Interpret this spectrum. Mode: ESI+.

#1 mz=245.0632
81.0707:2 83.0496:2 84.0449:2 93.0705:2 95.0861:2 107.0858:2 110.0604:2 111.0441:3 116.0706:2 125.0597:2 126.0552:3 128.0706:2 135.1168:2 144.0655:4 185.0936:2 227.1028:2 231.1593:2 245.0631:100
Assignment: Low-mass fragments fit 126.0552 C6H8NO2+, 110.0604 C6H8NO+, 107.0858 C8H11+, 84.0449 C4H6NO+, 83.0496 C5H7O+. Commonly read as 84.0449 (glutamate or glutamine fragment), though other structures fit. Elutes at 1.1 min.

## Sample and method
Source given for the study: Microbiota
Acquired on: Q Exactive
This injection: material: coral reef dissolved organic matter; method: Q Exactive
Dataset: 190325 TX CU18 MCSMAC MeOH H20 FA
Keywords: DOM, Coral Reef
